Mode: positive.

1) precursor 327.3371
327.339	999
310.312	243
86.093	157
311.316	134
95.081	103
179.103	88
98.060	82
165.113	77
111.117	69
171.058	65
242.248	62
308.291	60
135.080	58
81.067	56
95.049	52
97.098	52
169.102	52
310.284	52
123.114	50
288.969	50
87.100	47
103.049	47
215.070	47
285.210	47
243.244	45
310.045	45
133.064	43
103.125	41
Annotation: Low-mass fragments fit 111.117 C8H15+. Retention time: 264 s.

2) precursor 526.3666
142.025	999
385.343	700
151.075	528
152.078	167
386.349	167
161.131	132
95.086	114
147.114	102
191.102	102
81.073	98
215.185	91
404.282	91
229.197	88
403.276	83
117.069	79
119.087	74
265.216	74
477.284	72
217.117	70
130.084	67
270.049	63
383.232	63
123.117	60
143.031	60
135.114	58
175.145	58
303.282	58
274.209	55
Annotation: Low-mass fragments fit 161.131 C12H17+, 123.117 C9H15+. Retention time: 244 s.

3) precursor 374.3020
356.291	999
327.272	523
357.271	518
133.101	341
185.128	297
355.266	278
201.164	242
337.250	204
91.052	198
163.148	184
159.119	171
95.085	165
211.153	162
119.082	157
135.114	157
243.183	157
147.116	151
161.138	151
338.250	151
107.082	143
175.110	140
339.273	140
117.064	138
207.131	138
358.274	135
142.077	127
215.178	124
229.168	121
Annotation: Composition C24H40NO2+; not identified further. This scan alone may not settle the call. Retention time: 226 s.

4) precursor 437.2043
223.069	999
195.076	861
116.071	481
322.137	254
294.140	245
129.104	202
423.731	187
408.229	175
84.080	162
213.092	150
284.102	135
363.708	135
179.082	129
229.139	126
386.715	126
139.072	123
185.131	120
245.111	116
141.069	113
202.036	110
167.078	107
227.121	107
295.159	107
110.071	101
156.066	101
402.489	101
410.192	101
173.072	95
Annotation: Best ion formula, uncertain: C20H29N4O7+. This scan alone may not settle the call. Confidence 0.62. Retention time: 135 s.

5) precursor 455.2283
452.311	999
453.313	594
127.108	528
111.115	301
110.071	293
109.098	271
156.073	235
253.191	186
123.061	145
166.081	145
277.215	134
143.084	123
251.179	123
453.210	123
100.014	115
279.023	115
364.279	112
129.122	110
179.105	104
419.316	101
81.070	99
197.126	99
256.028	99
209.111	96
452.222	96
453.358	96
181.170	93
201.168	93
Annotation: Low-mass fragments fit 111.115 C8H15+, 81.070 C6H9+. Retention time: 178 s.

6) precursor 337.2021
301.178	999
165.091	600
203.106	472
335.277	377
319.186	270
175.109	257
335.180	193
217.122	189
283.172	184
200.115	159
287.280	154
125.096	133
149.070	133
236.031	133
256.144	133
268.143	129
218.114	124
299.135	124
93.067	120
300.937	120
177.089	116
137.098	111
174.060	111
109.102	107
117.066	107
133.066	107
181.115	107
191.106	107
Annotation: Best ion formula, uncertain: C19H29O5+. Another ion of the same compound would help confirm this. Confidence 0.54. Retention time: 213 s.

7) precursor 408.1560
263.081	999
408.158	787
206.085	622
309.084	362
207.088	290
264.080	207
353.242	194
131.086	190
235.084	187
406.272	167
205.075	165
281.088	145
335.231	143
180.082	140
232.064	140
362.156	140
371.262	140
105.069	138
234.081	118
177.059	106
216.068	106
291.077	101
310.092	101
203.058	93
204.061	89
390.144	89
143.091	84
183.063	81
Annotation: Mass differences fit C8H13NO5 to 205.075. Low-mass fragments fit 131.086 C10H11+. Retention time: 207 s.

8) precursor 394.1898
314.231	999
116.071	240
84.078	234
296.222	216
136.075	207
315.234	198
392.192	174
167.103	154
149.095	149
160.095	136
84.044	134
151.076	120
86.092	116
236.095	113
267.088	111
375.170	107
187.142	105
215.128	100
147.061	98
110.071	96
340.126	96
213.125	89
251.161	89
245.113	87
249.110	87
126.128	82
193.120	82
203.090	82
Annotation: Mass differences fit SO3 to 314.231. Low-mass fragments fit 126.128 C8H16N+, 84.044 C4H6NO+. Retention time: 137 s.

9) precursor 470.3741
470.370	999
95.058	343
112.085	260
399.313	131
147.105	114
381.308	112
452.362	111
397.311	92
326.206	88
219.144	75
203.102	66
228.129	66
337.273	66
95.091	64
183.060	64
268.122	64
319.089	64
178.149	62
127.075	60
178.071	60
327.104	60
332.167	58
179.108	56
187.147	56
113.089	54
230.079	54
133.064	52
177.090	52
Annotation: Mass differences fit H2O to 452.362. Low-mass fragments fit 127.075 C7H11O2+. Retention time: 218 s.

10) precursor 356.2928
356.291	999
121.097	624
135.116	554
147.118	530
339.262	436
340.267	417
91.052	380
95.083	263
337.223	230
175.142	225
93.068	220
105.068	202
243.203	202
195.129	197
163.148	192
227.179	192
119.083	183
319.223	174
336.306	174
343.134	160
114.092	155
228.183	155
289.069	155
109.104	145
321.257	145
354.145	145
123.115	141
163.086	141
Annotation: Best ion formula, uncertain: C24H38NO+. This scan alone may not settle the call. Much of the strong signal is not assigned to this ion. Retention time: 226 s.

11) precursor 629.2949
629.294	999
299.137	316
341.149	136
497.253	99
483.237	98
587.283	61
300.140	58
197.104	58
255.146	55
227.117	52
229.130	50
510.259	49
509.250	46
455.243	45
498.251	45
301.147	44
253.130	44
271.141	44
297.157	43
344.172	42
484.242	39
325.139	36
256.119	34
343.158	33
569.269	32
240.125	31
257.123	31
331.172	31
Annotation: Mass differences fit C2H2O to 587.283, C2H4O2 to 569.269, C5H8O4 to 497.253, C6H10O4 to 483.237. Retention time: 226 s.

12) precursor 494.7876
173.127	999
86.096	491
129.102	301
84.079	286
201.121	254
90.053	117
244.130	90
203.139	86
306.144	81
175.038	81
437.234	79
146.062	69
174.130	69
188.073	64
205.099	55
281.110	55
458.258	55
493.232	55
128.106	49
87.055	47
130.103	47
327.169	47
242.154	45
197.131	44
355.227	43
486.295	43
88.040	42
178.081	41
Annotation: Low-mass fragments fit 90.053 C3H8NO2+, 86.096 C5H12N+. Possible markers: 86.096 (leucine or isoleucine immonium). Retention time: 152 s.

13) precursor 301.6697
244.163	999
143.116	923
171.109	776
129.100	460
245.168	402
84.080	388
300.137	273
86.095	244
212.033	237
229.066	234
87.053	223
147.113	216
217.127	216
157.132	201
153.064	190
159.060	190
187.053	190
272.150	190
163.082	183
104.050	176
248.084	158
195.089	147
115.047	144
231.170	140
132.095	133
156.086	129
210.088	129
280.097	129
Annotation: Low-mass fragments fit 86.095 C5H12N+, 84.080 C5H10N+. Possible markers: 86.095 (leucine or isoleucine immonium), 84.080 (lysine or pipecolate immonium). Retention time: 131 s.

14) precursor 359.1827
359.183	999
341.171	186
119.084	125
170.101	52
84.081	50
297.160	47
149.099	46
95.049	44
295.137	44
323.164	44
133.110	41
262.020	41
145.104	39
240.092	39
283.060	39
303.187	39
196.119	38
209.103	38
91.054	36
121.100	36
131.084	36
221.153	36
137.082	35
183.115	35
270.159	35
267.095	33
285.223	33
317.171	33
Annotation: Mass differences fit H2O to 341.171, C2H2O to 317.171. Low-mass fragments fit 170.101 C6H12N5O+, 91.054 C7H7+, 84.081 C5H10N+. Possible markers: 91.054 (benzyl or tropylium), 84.081 (lysine or pipecolate immonium). Retention time: 212 s.

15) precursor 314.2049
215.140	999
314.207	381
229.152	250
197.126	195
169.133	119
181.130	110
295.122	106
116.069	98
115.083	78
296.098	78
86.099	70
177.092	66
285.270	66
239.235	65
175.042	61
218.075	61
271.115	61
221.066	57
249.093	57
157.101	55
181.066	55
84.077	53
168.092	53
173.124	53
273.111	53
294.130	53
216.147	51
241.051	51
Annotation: Best ion formula, uncertain: C15H28N3O4+. This scan alone may not settle the call. Confidence 0.72. Retention time: 78 s.
Ranked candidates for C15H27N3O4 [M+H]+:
- Val-Pro-Val, CC(C)C(N)C(=O)N1CCCC1C(=O)NC(C(=O)O)C(C)C (0.13)
- Val-Val-Pro, CC(C)C(N)C(=O)NC(C(=O)N1CCCC1C(=O)O)C(C)C (0.12)
- not listed (0.75)

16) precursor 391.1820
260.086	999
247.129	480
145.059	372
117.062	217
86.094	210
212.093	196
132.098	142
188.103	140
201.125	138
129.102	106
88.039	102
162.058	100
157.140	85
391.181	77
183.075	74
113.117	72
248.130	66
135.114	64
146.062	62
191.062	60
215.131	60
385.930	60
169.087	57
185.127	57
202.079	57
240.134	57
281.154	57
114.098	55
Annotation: Mass differences fit C8H13NO5 to 188.103. Low-mass fragments fit 88.039 C3H6NO2+. Retention time: 43 s.

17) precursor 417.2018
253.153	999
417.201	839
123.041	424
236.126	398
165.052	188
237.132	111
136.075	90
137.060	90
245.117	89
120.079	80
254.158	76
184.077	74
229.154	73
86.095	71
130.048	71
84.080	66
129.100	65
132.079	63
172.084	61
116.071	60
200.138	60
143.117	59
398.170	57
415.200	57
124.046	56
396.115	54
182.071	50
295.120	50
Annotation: Best ion formula, uncertain: C22H29N2O6+. Confidence 0.55. Retention time: 151 s.

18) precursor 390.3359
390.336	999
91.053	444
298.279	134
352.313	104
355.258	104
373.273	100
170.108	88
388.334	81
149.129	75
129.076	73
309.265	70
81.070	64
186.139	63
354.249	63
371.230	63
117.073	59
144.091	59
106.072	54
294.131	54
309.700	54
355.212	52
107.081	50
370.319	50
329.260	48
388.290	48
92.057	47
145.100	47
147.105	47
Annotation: Low-mass fragments fit 81.070 C6H9+. Retention time: 244 s.

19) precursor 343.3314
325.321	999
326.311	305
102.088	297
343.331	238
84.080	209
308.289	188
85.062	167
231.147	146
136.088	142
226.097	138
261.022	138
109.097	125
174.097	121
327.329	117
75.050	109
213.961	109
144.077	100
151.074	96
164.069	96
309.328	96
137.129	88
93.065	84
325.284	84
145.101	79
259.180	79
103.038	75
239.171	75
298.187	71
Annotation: Best ion formula, uncertain: C20H43N2O2+. Retention time: 248 s.

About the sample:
Source: Homo sapiens
Acquired on: maXis
Sample metadata: material: feces; extract: methanol-water (1:1); method: reverse phase C18, ESI positive, maXis II; clinical group: healthy
Dataset: twin study
Keywords: fecal, NAFLD, twins
